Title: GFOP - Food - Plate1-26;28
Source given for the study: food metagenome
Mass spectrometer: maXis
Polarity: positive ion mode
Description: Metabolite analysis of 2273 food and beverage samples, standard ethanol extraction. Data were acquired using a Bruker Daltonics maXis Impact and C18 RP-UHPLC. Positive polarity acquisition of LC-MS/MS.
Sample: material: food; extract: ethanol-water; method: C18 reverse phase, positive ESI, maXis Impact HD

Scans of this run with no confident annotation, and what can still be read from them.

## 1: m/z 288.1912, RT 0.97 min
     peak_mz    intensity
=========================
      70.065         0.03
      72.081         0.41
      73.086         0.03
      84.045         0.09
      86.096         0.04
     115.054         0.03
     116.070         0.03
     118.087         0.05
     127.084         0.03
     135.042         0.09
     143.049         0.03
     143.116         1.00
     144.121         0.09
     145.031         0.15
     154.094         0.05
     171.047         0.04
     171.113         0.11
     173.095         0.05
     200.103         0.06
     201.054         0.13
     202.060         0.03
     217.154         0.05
[M+H]+ of C13H25N3O4; a weak lead is Ala-Val-Val, CC(N)C(=O)NC(C(=O)NC(C(=O)O)C(C)C)C(C)C or something close to it.
Structure candidates for C13H25N3O4 [M+H]+, most likely first: Ala-Val-Val, CC(N)C(=O)NC(C(=O)NC(C(=O)O)C(C)C)C(C)C: 0.59 | other: 0.41
Assigned peaks: 217.154: C10H21N2O3+ loss of C3H5NO | 173.095: C12H13O+ | 171.113: C8H15N2O2+ | 143.116: C7H15N2O+ | 72.081: C4H10N+

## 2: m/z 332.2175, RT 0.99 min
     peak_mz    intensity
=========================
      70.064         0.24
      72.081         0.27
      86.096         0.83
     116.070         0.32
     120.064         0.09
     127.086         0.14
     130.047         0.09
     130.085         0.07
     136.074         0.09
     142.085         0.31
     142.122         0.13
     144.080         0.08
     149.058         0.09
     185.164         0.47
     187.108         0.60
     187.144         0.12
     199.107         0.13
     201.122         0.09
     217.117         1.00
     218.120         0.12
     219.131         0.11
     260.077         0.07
Ion C15H30N3O5+, likely [M+H]+ of C15H29N3O5; structure open.
Structure candidates for C15H29N3O5 [M+H]+, most likely first: Leu-Thr-Val, CC(C)CC(N)C(=O)NC(C(=O)NC(C(=O)O)C(C)C)C(C)O: 0.12 | Leu-Val-Thr, CC(C)CC(N)C(=O)NC(C(=O)NC(C(=O)O)C(C)O)C(C)C: 0.12 | CC(C)CC(N)C(=O)NC(C(=O)NC(CCO)C(=O)O)C(C)C (in silico): 0.05 | Ile-Val-Thr, CCC(C)C(N)C(=O)NC(C(=O)NC(C(=O)O)C(C)O)C(C)C: 0.03 | other: 0.68
Assigned peaks: 217.117: C9H17N2O4+ | 201.122: C9H17N2O3+ | 199.107: C9H15N2O3+ | 187.108: C8H15N2O3+ | 185.164: C10H21N2O+ | 149.058: C9H9O2+ | 144.080: C10H10N+ | 142.122: C8H16NO+ | 142.085: C7H12NO2+ | 136.074: C8H10NO+ | 130.085: C6H12NO2+ | 127.086: C6H11N2O+ | 116.070: C5H10NO2+ | 86.096: C5H12N+ | 72.081: C4H10N+ | 70.064: C4H8N+

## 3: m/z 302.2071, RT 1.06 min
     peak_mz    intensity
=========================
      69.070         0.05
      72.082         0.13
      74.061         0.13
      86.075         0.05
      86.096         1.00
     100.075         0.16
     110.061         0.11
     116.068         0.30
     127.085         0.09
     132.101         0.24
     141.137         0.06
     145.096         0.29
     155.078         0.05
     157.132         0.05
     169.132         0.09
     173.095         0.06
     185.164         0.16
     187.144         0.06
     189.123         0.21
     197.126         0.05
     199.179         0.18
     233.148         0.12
Ion C14H28N3O4+, likely [M+H]+ of C14H27N3O4; structure open. A better scan would help confirm this.
Assigned peaks: 233.148: C10H21N2O4+ loss of C4H7N | 199.179: C11H23N2O+ | 197.126: C10H17N2O2+ | 189.123: C8H17N2O3+ | 187.144: C9H19N2O2+ | 185.164: C10H21N2O+ | 173.095: C12H13O+ | 169.132: C9H17N2O+ | 157.132: C8H17N2O+ | 145.096: C6H13N2O2+ | 141.137: C8H17N2+ | 132.101: C6H14NO2+ | 100.075: C5H10NO+ | 86.096: C5H12N+ | 74.061: C3H8NO+ | 69.070: C5H9+

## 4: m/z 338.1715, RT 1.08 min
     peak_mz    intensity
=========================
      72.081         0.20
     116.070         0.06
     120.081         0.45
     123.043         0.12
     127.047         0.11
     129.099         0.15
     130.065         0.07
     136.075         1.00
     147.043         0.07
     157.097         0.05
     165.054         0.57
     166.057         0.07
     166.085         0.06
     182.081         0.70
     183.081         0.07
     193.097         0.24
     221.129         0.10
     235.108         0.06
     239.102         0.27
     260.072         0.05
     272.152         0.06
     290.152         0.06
[M+H]+ of C16H23N3O5; a weak lead is Val-Gly-Tyr, CC(C)C(N)C(=O)NCC(=O)NC(Cc1ccc(O)cc1)C(=O)O or something close to it. Likely class: Polypeptides.
Structure candidates for C16H23N3O5 [M+H]+, most likely first: Val-Gly-Tyr, CC(C)C(N)C(=O)NCC(=O)NC(Cc1ccc(O)cc1)C(=O)O: 0.59 | other: 0.41
Assigned peaks: 239.102: C11H15N2O4+ loss of C5H9NO | 193.097: C10H13N2O2+ | 182.081: C9H12NO3+ | 166.085: C9H12NO2+ | 165.054: C9H9O3+ | 157.097: C7H13N2O2+ | 147.043: C9H7O2+ | 136.075: C8H10NO+ | 130.065: C9H8N+ | 123.043: C7H7O2+ | 120.081: C8H10N+ | 116.070: C5H10NO2+ | 72.081: C4H10N+

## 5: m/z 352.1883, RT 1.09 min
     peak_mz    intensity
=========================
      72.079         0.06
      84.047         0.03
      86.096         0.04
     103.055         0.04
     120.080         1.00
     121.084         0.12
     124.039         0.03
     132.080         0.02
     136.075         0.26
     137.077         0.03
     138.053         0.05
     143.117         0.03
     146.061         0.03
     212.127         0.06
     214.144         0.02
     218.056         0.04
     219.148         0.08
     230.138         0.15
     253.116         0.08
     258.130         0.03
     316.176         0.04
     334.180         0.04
[M+H]+ of C17H25N3O5; a weak lead is Phe-Ser-Val, CC(C)C(NC(=O)C(CO)NC(=O)C(N)Cc1ccccc1)C(=O)O or something close to it.
Assigned peaks: 253.116: C12H17N2O4+ loss of C5H9NO | 230.138: C11H20NO4+ | 219.148: C13H19N2O+ | 212.127: C11H18NO3+ | 136.075: C8H10NO+ | 120.080: C8H10N+ | 103.055: C8H7+ | 86.096: C5H12N+

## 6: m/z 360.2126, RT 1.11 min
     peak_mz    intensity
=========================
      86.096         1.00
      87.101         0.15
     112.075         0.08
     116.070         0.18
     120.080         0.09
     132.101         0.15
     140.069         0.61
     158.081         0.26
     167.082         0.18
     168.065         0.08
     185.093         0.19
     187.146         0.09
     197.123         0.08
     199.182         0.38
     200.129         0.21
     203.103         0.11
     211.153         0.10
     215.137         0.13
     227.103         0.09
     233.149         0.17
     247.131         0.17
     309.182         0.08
Tentative composition C16H30N3O6+.
Structure candidates for C16H29N3O6 [M+H]+, most likely first: Leu-Leu-Asp, CC(C)CC(N)C(=O)NC(CC(C)C)C(=O)NC(CC(=O)O)C(=O)O: 0.13 | Leu-Asp-Leu, CC(C)CC(N)C(=O)NC(CC(=O)O)C(=O)NC(CC(C)C)C(=O)O: 0.09 | Leu-Ile-Asp, CCC(C)C(NC(=O)C(N)CC(C)C)C(=O)NC(CC(=O)O)C(=O)O: 0.06 | Leu-Asp-Ile, CCC(C)C(NC(=O)C(CC(=O)O)NC(=O)C(N)CC(C)C)C(=O)O: 0.06 | Ile-Leu-Asp, CCC(C)C(N)C(=O)NC(CC(C)C)C(=O)NC(CC(=O)O)C(=O)O: 0.05 | other: 0.61
Assigned peaks: 247.131: C15H19O3+ | 233.149: C10H21N2O4+ | 215.137: C10H19N2O3+ | 200.129: C13H16N2+• | 168.065: C8H10NO3+ | 158.081: C7H12NO3+ | 132.101: C6H14NO2+ | 120.080: C8H10N+ | 116.070: C5H10NO2+ | 112.075: C6H10NO+ | 86.096: C5H12N+

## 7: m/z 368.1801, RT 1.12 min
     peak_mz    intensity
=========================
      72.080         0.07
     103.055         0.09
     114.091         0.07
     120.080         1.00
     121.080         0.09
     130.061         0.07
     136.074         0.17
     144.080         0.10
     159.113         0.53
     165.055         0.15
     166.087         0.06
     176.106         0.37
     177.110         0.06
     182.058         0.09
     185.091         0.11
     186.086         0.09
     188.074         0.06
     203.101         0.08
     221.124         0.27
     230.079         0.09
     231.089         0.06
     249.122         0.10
[M+H]+ of C17H25N3O6; a weak lead is Thr-Thr-Phe, CC(O)C(N)C(=O)NC(C(=O)NC(Cc1ccccc1)C(=O)O)C(C)O or something close to it.
Assigned peaks: 249.122: C13H17N2O3+ | 203.101: C8H15N2O4+ | 186.086: C7H12N3O3+ | 185.091: C8H13N2O3+ | 176.106: C11H14NO+ | 159.113: C7H15N2O2+ | 144.080: C10H10N+ | 136.074: C8H10NO+ | 130.061: C4H8N3O2+ | 120.080: C8H10N+ | 114.091: C6H12NO+ | 72.080: C4H10N+

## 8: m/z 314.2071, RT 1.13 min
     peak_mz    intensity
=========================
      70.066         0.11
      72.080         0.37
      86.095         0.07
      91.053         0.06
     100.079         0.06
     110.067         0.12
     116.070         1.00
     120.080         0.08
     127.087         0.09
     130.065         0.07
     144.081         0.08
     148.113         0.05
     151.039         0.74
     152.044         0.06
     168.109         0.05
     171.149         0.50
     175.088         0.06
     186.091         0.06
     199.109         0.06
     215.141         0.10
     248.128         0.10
Ion C15H28N3O4+, likely [M+H]+ of C15H27N3O4; structure open.
Structure candidates for C15H27N3O4 [M+H]+, most likely first: Val-Val-Pro, CC(C)C(N)C(=O)NC(C(=O)N1CCCC1C(=O)O)C(C)C: 0.13 | CCCC(N)C(=O)NC(C(=O)N1CCCC1C(=O)O)C(C)C (in silico): 0.03 | other: 0.84
Assigned peaks: 186.091: C12H12NO+ | 171.149: C9H19N2O+ | 151.039: C8H7O3+ | 144.081: C10H10N+ | 130.065: C9H8N+ | 127.087: C6H11N2O+ | 120.080: C8H10N+ | 116.070: C5H10NO2+ | 91.053: C7H7+ | 72.080: C4H10N+ | 70.066: C4H8N+

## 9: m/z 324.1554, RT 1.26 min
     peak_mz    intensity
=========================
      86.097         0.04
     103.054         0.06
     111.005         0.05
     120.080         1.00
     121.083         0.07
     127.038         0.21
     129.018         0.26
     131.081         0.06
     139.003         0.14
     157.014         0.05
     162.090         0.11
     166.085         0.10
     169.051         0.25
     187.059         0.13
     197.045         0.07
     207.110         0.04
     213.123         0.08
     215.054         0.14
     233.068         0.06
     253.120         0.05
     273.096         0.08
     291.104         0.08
Tentative formulas, best first: C15H22N3O5+ (80% of fragment height). Small ions: 129.018 C5H5O4+, 120.080 C8H10N+, 103.054 C8H7+. Often a marker: 120.080 (phenylalanine immonium); isomers are possible.

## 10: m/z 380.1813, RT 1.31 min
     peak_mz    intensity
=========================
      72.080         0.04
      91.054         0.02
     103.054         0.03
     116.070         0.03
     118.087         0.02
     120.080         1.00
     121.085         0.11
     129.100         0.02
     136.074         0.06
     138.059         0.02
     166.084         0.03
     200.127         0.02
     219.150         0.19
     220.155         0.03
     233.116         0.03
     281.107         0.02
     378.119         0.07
[M+H]+ of C18H25N3O6; a weak lead is Asp-Val-Phe, CC(C)C(NC(=O)C(N)CC(=O)O)C(=O)NC(Cc1ccccc1)C(=O)O or something close to it.
Assigned peaks: 136.074: C8H10NO+ | 120.080: C8H10N+ | 72.080: C4H10N+

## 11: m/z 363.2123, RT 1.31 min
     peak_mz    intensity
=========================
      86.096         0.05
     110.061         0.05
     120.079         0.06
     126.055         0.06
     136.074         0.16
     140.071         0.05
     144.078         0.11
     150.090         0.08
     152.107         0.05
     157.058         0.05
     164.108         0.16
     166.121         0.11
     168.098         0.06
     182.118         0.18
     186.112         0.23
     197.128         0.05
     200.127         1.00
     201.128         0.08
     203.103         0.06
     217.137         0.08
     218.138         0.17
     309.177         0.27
Ion C16H31N2O7+, likely [M+H]+ of C16H30N2O7; structure open. A better scan would help confirm this.
Assigned peaks: 218.138: C10H20NO4+ | 200.127: C10H18NO3+ | 197.128: C10H17N2O2+ | 186.112: C9H16NO3+ | 166.121: C10H16NO+ | 152.107: C9H14NO+ | 150.090: C9H12NO+ | 136.074: C8H10NO+ | 86.096: C5H12N+

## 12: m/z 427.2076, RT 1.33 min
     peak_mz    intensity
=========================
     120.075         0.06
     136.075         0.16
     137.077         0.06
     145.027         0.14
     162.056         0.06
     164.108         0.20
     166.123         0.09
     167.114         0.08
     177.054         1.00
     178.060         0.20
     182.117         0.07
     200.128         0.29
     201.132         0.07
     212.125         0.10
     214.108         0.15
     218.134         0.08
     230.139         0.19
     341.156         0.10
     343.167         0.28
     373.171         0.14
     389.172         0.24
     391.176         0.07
Tentative composition C20H31N2O8+.
Assigned peaks: 373.171: C17H27NO8+• | 341.156: C17H25O7+ loss of C3H6N2O | 230.139: C11H20NO4+ | 214.108: C13H14N2O+• | 200.128: C10H18NO3+ | 182.117: C10H16NO2+ | 177.054: C10H9O3+ | 136.075: C8H10NO+

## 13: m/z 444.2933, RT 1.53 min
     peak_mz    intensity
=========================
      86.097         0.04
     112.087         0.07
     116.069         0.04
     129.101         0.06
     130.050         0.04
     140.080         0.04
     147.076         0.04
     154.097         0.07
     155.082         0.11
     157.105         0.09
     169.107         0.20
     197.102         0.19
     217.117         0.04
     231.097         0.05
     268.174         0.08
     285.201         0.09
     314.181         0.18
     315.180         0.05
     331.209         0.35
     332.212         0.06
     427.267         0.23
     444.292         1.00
Neutral losses: NH3 to 427.267. Small ions: 169.107 C7H13N4O+, 130.050 C5H8NO3+, 86.097 C5H12N+.

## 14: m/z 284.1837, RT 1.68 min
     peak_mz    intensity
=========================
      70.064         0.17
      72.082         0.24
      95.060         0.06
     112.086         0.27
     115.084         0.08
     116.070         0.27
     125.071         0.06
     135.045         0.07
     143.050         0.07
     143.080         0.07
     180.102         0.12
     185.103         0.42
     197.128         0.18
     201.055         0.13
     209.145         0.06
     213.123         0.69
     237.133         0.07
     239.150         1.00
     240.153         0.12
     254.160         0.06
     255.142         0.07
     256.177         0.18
Tentative composition C15H26NO4+. The call may need more than this one scan.

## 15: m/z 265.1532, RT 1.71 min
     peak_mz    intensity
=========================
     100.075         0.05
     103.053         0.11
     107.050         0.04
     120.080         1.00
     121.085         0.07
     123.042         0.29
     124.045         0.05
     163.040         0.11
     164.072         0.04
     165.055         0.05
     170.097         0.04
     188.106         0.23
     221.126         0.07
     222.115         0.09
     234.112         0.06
[M+H]+ of C14H20N2O3; a weak lead is Phenylalanylvaline, CC(C)C(NC(=O)C(N)Cc1ccccc1)C(=O)O or something close to it. A better scan would help confirm this.
Structure candidates for C14H20N2O3 [M+H]+, most likely first: Phenylalanylvaline, CC(C)C(NC(=O)C(N)Cc1ccccc1)C(=O)O: 0.63 | other: 0.37
Assigned peaks: 234.112: C13H16NO3+ loss of CH5N | 221.126: C12H17N2O2+ loss of C2H4O | 188.106: C12H14NO+ loss of C2H7NO2 | 120.080: C8H10N+ | 103.053: C8H7+ | 100.075: C5H10NO+

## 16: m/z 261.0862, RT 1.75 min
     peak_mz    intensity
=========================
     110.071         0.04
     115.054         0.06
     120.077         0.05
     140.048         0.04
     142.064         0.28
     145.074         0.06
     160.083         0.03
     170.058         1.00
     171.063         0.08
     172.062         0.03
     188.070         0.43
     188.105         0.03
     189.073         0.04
[M+H]+ of C13H12N2O4; best candidate, uncertain: O=C(O)C1Cc2c([nH]c3ccccc23)C(C(=O)O)N1.
Structure candidates for C13H12N2O4 [M+H]+, most likely first: O=C(O)C1Cc2c([nH]c3ccccc23)C(C(=O)O)N1: 0.59 | other: 0.41
Assigned peaks: 188.070: C11H10NO2+ loss of C2H3NO2 | 170.058: C11H8NO+ loss of C2H5NO3 | 142.064: C10H8N+ | 115.054: C9H7+

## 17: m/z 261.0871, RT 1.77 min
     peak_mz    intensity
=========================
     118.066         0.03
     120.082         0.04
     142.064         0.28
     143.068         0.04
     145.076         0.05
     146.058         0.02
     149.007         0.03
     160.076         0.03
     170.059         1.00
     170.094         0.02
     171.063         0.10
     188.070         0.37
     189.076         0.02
[M+H]+ of C13H12N2O4; best candidate, uncertain: O=C(O)C1Cc2c([nH]c3ccccc23)C(C(=O)O)N1.
Structure candidates for C13H12N2O4 [M+H]+, most likely first: O=C(O)C1Cc2c([nH]c3ccccc23)C(C(=O)O)N1: 0.59 | other: 0.41
Assigned peaks: 188.070: C11H10NO2+ loss of C2H3NO2 | 170.059: C11H8NO+ loss of C2H5NO3 | 145.076: C9H9N2+ | 142.064: C10H8N+

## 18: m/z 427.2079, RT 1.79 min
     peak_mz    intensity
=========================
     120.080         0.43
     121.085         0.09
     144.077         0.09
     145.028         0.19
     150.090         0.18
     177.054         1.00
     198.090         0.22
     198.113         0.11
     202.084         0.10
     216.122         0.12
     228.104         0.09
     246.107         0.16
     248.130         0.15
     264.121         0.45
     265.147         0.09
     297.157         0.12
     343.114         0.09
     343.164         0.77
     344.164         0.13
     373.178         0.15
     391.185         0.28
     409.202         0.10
Ion C20H31N2O8+, likely [M+H]+ of C20H30N2O8; structure open. A better scan would help confirm this.
Structure candidates for C20H30N2O8 [M+H]+, most likely first: COc1cc(C=CC(=O)NCCCCNCC(=O)C(O)C(O)C(O)CO)ccc1O (in silico): 0.17 | other: 0.83
Assigned peaks: 391.185: C20H27N2O6+ loss of 2 H2O | 343.164: C19H23N2O4+ loss of CH8O4 | 297.157: C18H21N2O2+ | 264.121: C14H18NO4+ | 248.130: C17H16N2+• | 216.122: C10H18NO4+ | 202.084: C12H12NO2+ | 198.113: C13H14N2+• | 198.090: C13H12NO+ | 177.054: C10H9O3+ | 150.090: C9H12NO+ | 145.028: C9H5O2+ | 120.080: C8H10N+

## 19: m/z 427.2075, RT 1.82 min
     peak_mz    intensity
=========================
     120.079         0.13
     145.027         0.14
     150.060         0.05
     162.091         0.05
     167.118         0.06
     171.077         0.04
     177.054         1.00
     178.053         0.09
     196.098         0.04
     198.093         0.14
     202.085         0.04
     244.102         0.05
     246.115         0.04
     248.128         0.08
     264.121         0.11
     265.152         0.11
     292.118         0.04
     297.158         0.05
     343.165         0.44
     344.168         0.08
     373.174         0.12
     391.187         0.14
Ion C20H31N2O8+, likely [M+H]+ of C20H30N2O8; structure open. A better scan would help confirm this.
Structure candidates for C20H30N2O8 [M+H]+, most likely first: COc1cc(C=CC(=O)NCCCCNCC(=O)C(O)C(O)C(O)CO)ccc1O (in silico): 0.17 | other: 0.83
Assigned peaks: 373.174: C20H25N2O5+ loss of 3 H2O | 297.158: C18H21N2O2+ | 265.152: C14H21N2O3+ | 264.121: C14H18NO4+ | 248.128: C14H18NO3+ | 244.102: C7H18NO8+ | 202.085: C12H12NO2+ | 177.054: C10H9O3+ | 167.118: C9H15N2O+ | 162.091: C10H12NO+ | 145.027: C9H5O2+ | 120.079: C8H10N+

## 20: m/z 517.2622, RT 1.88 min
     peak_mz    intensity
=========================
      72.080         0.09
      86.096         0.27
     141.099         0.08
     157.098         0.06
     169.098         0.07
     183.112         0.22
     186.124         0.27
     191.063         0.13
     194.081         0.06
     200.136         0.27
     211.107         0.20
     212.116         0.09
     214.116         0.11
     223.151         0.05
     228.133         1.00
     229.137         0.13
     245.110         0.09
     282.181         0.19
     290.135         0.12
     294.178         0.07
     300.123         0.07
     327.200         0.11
Small ions: 86.096 C5H12N+, 72.080 C4H10N+. Often a marker: 86.096 (leucine or isoleucine immonium); isomers are possible.

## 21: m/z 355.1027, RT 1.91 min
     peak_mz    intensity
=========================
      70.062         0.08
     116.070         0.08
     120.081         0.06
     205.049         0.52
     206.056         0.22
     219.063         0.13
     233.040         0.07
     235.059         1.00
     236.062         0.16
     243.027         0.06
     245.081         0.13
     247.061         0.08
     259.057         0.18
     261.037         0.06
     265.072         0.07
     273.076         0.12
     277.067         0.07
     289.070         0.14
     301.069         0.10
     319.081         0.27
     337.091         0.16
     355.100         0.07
[M+H]+ of C16H18O9; a weak lead is Biflorin, Cc1cc(=O)c2c(O)c(C3OC(CO)C(O)C(O)C3O)c(O)cc2o1 or something close to it.
Structure candidates for C16H18O9 [M+H]+, most likely first: Biflorin, Cc1cc(=O)c2c(O)c(C3OC(CO)C(O)C(O)C3O)c(O)cc2o1: 0.37 | Isobiflorin, Cc1cc(=O)c2c(O)cc(O)c(C3OC(CO)C(O)C(O)C3O)c2o1: 0.21 | other: 0.42
Assigned peaks: 355.100: precursor | 337.091: C16H17O8+ loss of H2O | 319.081: C16H15O7+ loss of 2 H2O | 301.069: C16H13O6+ loss of 3 H2O | 289.070: C15H13O6+ loss of CH6O3 | 261.037: C13H9O6+ loss of C3H10O3 | 259.057: C14H11O5+ loss of C2H8O4 | 245.081: C14H13O4+ | 243.027: C13H7O5+ | 235.059: C12H11O5+ | 219.063: C12H11O4+ | 206.056: C11H10O4+• | 205.049: C11H9O4+

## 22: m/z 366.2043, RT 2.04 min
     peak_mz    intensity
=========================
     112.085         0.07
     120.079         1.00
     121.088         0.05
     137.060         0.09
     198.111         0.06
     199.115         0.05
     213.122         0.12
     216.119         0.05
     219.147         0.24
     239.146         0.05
Ion C18H28N3O5+, likely [M+H]+ of C18H27N3O5; structure open. A better scan would help confirm this.
Assigned peaks: 219.147: C13H19N2O+ | 213.122: C10H17N2O3+ | 198.111: C10H16NO3+ | 137.060: C8H9O2+ | 120.079: C8H10N+
